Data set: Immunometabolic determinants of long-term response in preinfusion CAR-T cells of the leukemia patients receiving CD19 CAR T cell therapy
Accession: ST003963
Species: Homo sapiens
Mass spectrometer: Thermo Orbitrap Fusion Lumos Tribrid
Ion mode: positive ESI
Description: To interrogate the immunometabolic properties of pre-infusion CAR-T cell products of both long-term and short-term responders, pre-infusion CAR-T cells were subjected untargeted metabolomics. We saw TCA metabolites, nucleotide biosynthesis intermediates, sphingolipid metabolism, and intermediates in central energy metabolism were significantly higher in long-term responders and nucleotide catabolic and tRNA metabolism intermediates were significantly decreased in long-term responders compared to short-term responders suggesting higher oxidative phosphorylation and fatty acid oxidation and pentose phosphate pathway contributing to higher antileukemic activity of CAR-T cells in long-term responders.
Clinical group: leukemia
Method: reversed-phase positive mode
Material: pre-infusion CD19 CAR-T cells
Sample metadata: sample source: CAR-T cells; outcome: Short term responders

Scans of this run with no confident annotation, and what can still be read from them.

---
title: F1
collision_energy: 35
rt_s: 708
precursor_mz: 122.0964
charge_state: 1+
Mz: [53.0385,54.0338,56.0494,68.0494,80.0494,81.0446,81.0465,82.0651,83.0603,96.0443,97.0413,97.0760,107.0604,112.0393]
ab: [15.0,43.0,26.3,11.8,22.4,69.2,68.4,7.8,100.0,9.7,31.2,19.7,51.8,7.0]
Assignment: Ion formula C8H12N+; adduct and structure open. This scan alone may not settle the call. Some main peaks are unassigned, so the spectrum may be mixed.

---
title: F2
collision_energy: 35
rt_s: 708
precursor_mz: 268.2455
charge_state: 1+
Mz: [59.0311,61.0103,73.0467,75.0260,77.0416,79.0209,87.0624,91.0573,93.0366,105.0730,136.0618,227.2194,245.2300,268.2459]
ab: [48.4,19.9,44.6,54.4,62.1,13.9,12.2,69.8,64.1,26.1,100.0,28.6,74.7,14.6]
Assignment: No annotation.

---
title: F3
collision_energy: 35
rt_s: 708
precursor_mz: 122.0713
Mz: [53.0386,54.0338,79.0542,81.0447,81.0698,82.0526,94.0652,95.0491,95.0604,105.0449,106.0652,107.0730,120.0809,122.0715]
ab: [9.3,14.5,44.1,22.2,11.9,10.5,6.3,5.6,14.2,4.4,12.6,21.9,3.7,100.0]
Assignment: Ion formula C6H8N3+; adduct and structure open. The spectrum may be mixed.
